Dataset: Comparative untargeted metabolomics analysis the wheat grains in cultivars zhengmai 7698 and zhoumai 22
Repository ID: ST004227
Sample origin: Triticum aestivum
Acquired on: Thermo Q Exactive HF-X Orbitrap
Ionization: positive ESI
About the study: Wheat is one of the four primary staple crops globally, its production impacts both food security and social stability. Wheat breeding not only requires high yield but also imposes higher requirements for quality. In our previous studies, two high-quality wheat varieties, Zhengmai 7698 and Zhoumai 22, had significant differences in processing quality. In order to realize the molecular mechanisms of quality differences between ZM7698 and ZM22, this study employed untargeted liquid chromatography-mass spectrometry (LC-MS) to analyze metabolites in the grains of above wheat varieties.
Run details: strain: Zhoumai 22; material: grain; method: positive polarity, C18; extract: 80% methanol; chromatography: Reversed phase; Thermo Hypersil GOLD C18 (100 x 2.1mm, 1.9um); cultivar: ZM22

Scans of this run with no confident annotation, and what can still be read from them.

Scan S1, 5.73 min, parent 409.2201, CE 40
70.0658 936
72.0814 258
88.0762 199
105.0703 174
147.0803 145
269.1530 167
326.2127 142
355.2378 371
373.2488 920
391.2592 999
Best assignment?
Low-mass fragments fit 105.0703 C8H9+, 88.0762 C4H10NO+, 72.0814 C4H10N+, 70.0658 C4H8N+. Often a marker: 70.0658 (proline immonium); isomers are possible. Formula: undetermined. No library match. The spectrum may be mixed.

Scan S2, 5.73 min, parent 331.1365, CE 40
85.0290 8 C4H5O2+
169.0835 76 C7H14NaO3+
185.0420 74 C6H10NaO5+
203.0525 36 C6H12NaO6+
214.8925 16
214.9193 17
229.0753 8
315.0500 11
316.0903 17
331.1364 999 C13H24NaO8+ precursor
Annotation?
C13H24NaO8+; most likely C13H24O8 as [M+Na]+. No structure assigned. A better scan would help confirm this. Confidence 0.91.

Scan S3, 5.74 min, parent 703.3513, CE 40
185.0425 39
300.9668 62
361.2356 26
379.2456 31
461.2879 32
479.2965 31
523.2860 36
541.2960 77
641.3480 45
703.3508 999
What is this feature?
Mass differences fit C12H20O10 to 379.2456. Formula: undetermined. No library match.

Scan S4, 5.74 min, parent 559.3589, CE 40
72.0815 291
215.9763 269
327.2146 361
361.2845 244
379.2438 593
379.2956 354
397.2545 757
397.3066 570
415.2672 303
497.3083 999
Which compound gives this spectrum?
Mass differences fit C6H10O5 to 397.3066, C6H12O6 to 379.2956. Low-mass fragments fit 72.0815 C4H10N+. Formula: undetermined. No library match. The spectrum may be mixed.

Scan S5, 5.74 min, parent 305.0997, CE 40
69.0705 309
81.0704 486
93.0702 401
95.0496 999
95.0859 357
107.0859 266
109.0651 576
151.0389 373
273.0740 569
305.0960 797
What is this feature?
Mass differences fit CH4O to 273.0740. Low-mass fragments fit 109.0651 C7H9O+, 107.0859 C8H11+, 95.0859 C7H11+, 95.0496 C6H7O+, 93.0702 C7H9+, 81.0704 C6H9+, 69.0705 C5H9+. Formula: undetermined. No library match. The spectrum may be mixed.

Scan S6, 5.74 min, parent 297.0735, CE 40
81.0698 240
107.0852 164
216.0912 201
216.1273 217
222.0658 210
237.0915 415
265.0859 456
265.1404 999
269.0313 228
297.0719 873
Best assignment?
Best ion formula, uncertain: C15H14NaO5+. The spectrum may be mixed.

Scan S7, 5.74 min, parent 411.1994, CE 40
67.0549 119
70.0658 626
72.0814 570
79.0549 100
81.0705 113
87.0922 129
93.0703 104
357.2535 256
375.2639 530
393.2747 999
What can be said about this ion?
Low-mass fragments fit 93.0703 C7H9+, 87.0922 C4H11N2+, 81.0705 C6H9+, 79.0549 C6H7+, 72.0814 C4H10N+, 70.0658 C4H8N+, 67.0549 C5H7+. Often a marker: 70.0658 (proline immonium); isomers are possible. Formula: undetermined. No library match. The spectrum may be mixed.

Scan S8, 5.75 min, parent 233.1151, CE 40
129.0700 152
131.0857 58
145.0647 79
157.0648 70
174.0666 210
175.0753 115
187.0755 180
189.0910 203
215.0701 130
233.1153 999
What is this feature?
Formula: undetermined. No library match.

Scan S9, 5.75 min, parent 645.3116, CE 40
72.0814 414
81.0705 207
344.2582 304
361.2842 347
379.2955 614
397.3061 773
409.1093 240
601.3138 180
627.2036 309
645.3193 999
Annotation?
Low-mass fragments fit 81.0705 C6H9+, 72.0814 C4H10N+. Formula: undetermined. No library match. The spectrum may be mixed.

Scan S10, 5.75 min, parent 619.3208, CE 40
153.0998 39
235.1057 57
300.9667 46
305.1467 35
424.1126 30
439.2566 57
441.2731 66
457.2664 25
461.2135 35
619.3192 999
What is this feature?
Formula: undetermined. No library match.

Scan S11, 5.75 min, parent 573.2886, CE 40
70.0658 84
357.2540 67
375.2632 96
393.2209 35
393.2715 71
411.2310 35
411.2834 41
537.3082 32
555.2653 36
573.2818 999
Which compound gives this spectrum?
Low-mass fragments fit 70.0658 C4H8N+. Often a marker: 70.0658 (proline immonium); isomers are possible. Formula: undetermined. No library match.

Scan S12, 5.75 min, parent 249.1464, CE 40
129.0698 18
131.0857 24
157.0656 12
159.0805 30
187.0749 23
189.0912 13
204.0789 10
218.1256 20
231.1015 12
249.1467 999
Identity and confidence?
Composition C13H22NaO3+; not identified further. Another ion of the same compound would help confirm this.

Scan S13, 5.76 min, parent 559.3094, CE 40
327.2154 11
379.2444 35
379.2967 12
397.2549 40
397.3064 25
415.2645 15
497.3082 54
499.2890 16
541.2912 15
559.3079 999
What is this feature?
Best ion formula, uncertain: C26H48NaO11+. Another ion of the same compound would help confirm this.

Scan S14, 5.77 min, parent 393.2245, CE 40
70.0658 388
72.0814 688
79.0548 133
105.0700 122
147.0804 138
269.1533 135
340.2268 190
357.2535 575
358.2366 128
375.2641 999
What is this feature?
Low-mass fragments fit 105.0700 C8H9+, 79.0548 C6H7+, 72.0814 C4H10N+, 70.0658 C4H8N+. Often a marker: 70.0658 (proline immonium); isomers are possible. Formula: undetermined. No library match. The spectrum may be mixed.

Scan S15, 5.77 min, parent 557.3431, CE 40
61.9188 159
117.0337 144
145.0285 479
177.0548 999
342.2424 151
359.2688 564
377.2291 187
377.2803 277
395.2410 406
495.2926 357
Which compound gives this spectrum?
Formula: undetermined. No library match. The spectrum may be mixed.

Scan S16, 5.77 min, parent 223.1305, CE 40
93.0704 39 C7H9+
105.0703 27 C8H9+
107.0859 29 C8H11+
133.1012 31 C10H13+
139.0752 25 C8H11O2+
163.1117 26 C11H15O+
191.0706 50
191.1042 74 C10H16NaO2+
205.1212 31 C11H18NaO2+
223.1304 999 C11H20NaO3+ precursor
Which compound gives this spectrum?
C11H20NaO3+; most likely C11H20O3 as [M+Na]+. No structure assigned. Confidence 0.87.

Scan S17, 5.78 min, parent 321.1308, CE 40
81.0704 86 C6H9+
93.0705 51 C7H9+
95.0497 68 C6H7O+
95.0861 51 C7H11+
109.0651 104 C7H9O+
123.1171 50 C9H15+
214.8098 69
289.1418 79
303.2327 51
321.1309 999 C15H22NaO6+ precursor
Annotation?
C15H22NaO6+; most likely C15H22O6 as [M+Na]+. No structure assigned. Confidence 0.77. The spectrum may be mixed.

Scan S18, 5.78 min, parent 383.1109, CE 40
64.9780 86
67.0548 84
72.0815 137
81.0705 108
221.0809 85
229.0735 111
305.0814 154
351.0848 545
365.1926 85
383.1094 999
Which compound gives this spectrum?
Best ion formula, uncertain: C21H19O7+. A better scan would help confirm this. The spectrum may be mixed.

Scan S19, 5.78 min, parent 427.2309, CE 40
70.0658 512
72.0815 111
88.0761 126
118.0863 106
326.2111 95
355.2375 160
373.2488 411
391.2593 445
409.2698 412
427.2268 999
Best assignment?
Low-mass fragments fit 118.0863 C5H12NO2+, 88.0761 C4H10NO+, 72.0815 C4H10N+, 70.0658 C4H8N+. Often a marker: 70.0658 (proline immonium); isomers are possible. Formula: undetermined. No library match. The spectrum may be mixed.

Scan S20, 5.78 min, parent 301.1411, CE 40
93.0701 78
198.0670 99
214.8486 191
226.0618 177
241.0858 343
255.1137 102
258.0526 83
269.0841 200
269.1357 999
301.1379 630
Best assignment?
Low-mass fragments fit 93.0701 C7H9+. Formula: undetermined. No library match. The spectrum may be mixed.

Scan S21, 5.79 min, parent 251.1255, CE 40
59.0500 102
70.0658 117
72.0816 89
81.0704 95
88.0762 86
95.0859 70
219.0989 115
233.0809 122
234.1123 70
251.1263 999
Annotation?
Mass differences fit CH4O to 219.0989. Low-mass fragments fit 95.0859 C7H11+, 88.0762 C4H10NO+, 81.0704 C6H9+, 72.0816 C4H10N+, 70.0658 C4H8N+. Often a marker: 70.0658 (proline immonium); isomers are possible. Formula: undetermined. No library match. The spectrum may be mixed.

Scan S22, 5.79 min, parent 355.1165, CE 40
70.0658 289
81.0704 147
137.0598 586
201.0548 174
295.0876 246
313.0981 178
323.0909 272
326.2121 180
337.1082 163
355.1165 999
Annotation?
Mass differences fit CH4O to 323.0909. Candidate ion formulas, none certain: C12H23N2O8S+ (71% of fragment height). Top candidate: [M+H]+ of C12H22N2O8S. Assuming C12H23N2O8S+: peaks explained: 337.1082 C12H21N2O7S+, 323.0909 C11H19N2O7S+, 201.0548 C4H13N2O5S+, 137.0598 C8H9O2+, 81.0704 C6H9+, 70.0658 C4H8N+. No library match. The spectrum may be mixed.

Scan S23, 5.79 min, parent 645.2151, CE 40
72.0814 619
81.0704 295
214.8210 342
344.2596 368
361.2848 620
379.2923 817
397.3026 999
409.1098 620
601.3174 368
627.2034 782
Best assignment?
Low-mass fragments fit 81.0704 C6H9+, 72.0814 C4H10N+. Formula: undetermined. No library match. The spectrum may be mixed.

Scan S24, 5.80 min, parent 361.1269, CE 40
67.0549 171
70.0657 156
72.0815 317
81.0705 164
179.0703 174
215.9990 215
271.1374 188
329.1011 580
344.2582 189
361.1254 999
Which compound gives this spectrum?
Mass differences fit CH4O to 329.1011. Low-mass fragments fit 81.0705 C6H9+, 72.0815 C4H10N+, 70.0657 C4H8N+, 67.0549 C5H7+. Often a marker: 70.0657 (proline immonium); isomers are possible. Formula: undetermined. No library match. The spectrum may be mixed.

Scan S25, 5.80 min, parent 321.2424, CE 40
81.0704 459 C6H9+
93.0703 317 C7H9+
95.0496 382 C6H7O+
95.0859 285 C7H11+
107.0859 245 C8H11+
109.0651 594 C7H9O+
109.1015 245 C8H13+
289.1410 483
303.2318 397 C20H31O2+
321.2401 999 C20H33O3+ precursor
Identity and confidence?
C20H33O3+; most likely C20H32O3 as [M+H]+. No structure assigned. Confidence 0.82. The spectrum may be mixed.

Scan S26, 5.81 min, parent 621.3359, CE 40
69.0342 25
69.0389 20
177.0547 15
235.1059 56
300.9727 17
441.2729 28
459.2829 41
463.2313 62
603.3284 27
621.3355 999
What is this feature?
Mass differences fit H2O to 603.3284, C6H10O5 to 459.2829, C6H12O6 to 441.2729. Low-mass fragments fit 69.0342 C4H5O+. Formula: undetermined. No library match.

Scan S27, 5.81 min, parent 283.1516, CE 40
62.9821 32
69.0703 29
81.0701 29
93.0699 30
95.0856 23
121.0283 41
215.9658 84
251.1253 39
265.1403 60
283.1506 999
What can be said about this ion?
Mass differences fit CH4O to 251.1253. Low-mass fragments fit 95.0856 C7H11+, 93.0699 C7H9+, 81.0701 C6H9+, 69.0703 C5H9+. Formula: undetermined. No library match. The spectrum may be mixed.

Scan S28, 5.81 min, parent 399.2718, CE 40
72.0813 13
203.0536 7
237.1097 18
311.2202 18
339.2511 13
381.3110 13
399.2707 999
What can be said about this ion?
Best ion formula, uncertain: C20H40NaO6+. A better scan would help confirm this.

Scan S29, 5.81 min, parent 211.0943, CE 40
57.0342 63 C3H5O+
81.0705 18 C6H9+
93.0700 16 C7H9+
95.0858 15 C7H11+
109.0647 19 C7H9O+
109.1012 24 C8H13+
169.1017 13
179.1046 22
193.1221 17
211.0941 999 C9H16NaO4+ precursor
Identity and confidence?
C9H16NaO4+; most likely C9H16O4 as [M+Na]+. No structure assigned. Confidence 0.76.

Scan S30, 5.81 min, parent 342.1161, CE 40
58.0658 27 C3H8N+
67.0547 11 C5H7+
81.0703 19 C6H9+
93.0701 11 C7H9+
95.0857 12 C7H11+
181.0496 28 C9H9O4+
215.9122 31
297.1011 23
315.1118 22
342.1153 999 C13H21NNaO8+ precursor
Identity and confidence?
C13H21NNaO8+; most likely C13H21NO8 as [M+Na]+. No structure assigned. Another ion of the same compound would help confirm this. Confidence 0.85.

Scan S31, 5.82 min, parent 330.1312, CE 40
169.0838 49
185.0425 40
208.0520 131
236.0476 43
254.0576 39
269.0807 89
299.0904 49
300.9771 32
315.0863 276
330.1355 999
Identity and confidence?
Mass differences fit CH5N to 299.0904. Formula: undetermined. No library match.

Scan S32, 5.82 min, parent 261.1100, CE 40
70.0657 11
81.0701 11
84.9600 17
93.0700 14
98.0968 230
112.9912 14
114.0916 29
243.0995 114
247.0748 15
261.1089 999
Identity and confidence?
Mass differences fit H2O to 243.0995. Low-mass fragments fit 114.0916 C6H12NO+, 98.0968 C6H12N+, 93.0700 C7H9+. Formula: undetermined. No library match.

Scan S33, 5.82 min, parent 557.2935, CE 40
117.0337 135 C8H5O+
145.0284 433 C9H5O2+
149.0597 65 C9H9O2+
169.0496 142 C8H9O4+
177.0546 999 C10H9O3+
178.0581 47
303.0861 46 C16H15O6+
395.2417 49 C20H36NaO6+
495.2926 46 C25H44NaO8+
557.2927 822 C26H46NaO11+ precursor
What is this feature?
C26H46NaO11+; most likely C26H46O11 as [M+Na]+. No structure assigned. A better scan would help confirm this. Confidence 0.72.

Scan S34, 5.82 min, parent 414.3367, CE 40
70.0658 81 C4H8N+
72.0814 32 C4H10N+
81.0704 36 C6H9+
210.1852 34 C13H24NO+
245.0701 32
260.2011 82 C17H26NO+
396.2945 84
397.2503 57
397.3065 48
414.3367 999 C27H44NO2+ precursor
What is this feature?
Best ion formula, uncertain: C27H44NO2+. Confidence 0.86. The spectrum may be mixed.
